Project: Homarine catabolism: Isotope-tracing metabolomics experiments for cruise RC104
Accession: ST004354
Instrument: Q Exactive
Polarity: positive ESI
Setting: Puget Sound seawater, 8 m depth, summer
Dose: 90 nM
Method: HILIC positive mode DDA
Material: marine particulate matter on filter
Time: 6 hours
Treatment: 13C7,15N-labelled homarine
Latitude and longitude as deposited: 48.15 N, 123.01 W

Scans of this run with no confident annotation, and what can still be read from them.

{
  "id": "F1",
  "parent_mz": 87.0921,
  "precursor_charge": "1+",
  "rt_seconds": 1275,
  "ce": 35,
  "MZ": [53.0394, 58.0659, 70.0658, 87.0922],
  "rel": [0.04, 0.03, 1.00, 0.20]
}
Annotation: Likely formula C4H10N2 ([M+H]+, ion C4H11N2+). Estimated probability 0.87.
Peaks:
70.0658: C4H8N+
87.0922: C4H11N2+ (precursor)

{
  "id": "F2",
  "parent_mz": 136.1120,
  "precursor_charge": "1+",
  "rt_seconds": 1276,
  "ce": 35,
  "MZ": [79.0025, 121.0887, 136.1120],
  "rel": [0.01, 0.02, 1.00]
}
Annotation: Ion formula C9H14N+; adduct and structure open. A better scan would help confirm this. Estimated probability 0.98.
Peaks:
121.0887: C8H11N+•
136.1120: C9H14N+ (precursor)

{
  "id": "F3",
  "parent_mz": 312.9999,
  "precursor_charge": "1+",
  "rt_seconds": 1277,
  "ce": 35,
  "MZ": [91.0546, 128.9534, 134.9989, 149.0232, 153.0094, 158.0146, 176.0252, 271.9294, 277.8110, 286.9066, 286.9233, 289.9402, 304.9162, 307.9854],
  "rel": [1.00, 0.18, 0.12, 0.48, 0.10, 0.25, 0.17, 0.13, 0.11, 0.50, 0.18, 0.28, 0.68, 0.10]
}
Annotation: By mass alone: 149.0232 C8H5O3+, 91.0546 C7H7+. Commonly read as 149.0232 (phthalate), 91.0546 (benzyl or tropylium), though other structures fit.

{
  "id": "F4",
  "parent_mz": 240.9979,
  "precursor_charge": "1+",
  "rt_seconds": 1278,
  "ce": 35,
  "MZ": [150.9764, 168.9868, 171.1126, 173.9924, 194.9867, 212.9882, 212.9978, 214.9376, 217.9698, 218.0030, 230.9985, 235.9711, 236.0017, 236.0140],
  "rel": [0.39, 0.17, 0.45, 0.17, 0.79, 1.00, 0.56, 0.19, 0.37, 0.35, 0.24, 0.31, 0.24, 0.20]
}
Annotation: Not annotated. The spectrum may be mixed.

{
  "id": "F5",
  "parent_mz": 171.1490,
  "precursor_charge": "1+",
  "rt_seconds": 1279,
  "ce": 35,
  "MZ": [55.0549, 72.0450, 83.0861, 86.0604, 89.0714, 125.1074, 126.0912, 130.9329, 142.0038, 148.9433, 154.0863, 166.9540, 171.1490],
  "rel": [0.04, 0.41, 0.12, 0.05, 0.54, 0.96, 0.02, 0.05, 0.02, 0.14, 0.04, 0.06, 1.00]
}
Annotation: Likely formula C9H18N2O ([M+H]+, ion C9H19N2O+). A better scan would help confirm this. Estimated probability 0.90. The spectrum may be mixed.
Peaks:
72.0450: C3H6NO+
83.0861: C6H11+
86.0604: C4H8NO+
89.0714: C3H9N2O+
125.1074: C7H13N2+
171.1490: C9H19N2O+ (precursor)
Chance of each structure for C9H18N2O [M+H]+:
3-Cyclohexyl-1,1-dimethylurea, CN(C)C(=O)NC1CCCCC1, p=0.14
not listed, p=0.86

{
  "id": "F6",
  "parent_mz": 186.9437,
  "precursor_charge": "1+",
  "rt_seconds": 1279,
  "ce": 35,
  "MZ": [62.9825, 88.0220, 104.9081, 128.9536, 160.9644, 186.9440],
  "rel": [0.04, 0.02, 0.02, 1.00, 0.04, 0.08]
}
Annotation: Reads as inorganic or metal-containing ion. Estimated probability 0.80.

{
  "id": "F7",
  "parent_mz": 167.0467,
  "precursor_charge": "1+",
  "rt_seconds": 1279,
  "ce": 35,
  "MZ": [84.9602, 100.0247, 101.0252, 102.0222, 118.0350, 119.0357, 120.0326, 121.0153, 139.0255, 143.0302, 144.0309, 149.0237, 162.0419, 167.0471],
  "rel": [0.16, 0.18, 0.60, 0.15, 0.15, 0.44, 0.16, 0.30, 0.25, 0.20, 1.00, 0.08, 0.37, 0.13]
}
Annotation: Unassigned.

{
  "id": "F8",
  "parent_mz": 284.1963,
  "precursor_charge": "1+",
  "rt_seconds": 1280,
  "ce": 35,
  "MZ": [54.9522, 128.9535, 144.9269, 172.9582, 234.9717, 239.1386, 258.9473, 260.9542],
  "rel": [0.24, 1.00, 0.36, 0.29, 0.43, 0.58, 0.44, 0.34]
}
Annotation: Reads as inorganic or metal-containing ion. A better scan would help confirm this. Estimated probability 0.78.

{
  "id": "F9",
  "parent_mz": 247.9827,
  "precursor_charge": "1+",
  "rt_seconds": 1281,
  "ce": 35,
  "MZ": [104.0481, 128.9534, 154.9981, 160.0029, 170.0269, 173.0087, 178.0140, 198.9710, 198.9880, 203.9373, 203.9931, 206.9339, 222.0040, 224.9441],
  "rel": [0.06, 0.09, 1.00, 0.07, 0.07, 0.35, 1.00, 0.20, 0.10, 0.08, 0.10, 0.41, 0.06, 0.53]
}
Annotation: Mass differences fit CO2 to 203.9931. By mass alone: 173.0087 C6H5O6+.

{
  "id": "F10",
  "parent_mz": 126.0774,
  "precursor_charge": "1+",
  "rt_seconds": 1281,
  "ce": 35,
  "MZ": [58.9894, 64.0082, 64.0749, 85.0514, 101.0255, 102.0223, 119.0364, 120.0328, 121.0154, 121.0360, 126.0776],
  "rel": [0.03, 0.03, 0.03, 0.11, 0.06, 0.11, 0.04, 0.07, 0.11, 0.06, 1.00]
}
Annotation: Ion formula C4H8N5+; adduct and structure open.

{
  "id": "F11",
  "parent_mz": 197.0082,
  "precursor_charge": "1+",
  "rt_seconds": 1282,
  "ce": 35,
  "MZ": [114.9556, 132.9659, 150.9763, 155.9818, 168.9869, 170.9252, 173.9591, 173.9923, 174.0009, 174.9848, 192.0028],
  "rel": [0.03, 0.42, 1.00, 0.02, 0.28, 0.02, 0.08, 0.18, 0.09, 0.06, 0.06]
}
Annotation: Reads as inorganic or metal-containing ion. Estimated probability 0.80.

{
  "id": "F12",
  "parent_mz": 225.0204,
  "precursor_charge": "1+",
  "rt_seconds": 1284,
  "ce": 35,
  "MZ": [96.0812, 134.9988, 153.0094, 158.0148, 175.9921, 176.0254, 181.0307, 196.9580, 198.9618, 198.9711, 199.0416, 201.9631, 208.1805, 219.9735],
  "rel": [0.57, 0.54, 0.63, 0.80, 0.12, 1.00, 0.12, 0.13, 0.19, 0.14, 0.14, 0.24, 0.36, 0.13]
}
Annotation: No annotation. The spectrum may be mixed.

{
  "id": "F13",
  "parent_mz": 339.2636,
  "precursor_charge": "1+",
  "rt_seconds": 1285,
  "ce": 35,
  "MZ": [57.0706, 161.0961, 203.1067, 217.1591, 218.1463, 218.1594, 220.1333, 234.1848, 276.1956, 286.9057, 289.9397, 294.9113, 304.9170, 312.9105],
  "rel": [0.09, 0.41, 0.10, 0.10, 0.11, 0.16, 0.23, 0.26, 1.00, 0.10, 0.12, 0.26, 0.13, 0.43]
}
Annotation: Unknown.

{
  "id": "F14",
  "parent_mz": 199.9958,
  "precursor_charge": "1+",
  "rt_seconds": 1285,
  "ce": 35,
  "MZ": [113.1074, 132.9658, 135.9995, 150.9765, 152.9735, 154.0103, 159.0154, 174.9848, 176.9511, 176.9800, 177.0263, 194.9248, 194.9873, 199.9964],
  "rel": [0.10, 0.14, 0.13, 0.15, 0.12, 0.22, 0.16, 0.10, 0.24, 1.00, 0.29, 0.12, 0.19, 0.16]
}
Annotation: Reads as inorganic or metal-containing ion. Estimated probability 0.80.

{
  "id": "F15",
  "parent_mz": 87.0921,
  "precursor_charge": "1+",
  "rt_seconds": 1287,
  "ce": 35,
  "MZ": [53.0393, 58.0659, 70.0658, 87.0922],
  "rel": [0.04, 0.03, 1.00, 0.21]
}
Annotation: Likely formula C4H10N2 ([M+H]+, ion C4H11N2+). Estimated probability 0.85.
Peaks:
70.0658: C4H8N+
87.0922: C4H11N2+ (precursor)
Chance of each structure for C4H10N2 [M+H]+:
2-methylprop-1-ene-1,1-diamine, CC(C)=C(N)N, p=0.11
1-imino-2-methylpropan-2-amine, CC(C)(N)C=N, p=0.04
but-3-ene-1,1-diamine, C=CCC(N)N, p=0.04
2-(methylideneamino)propan-2-amine, C=NC(C)(C)N, p=0.04
pyrrolidin-3-amine, NC1CCNC1, p=0.03
not listed, p=0.74
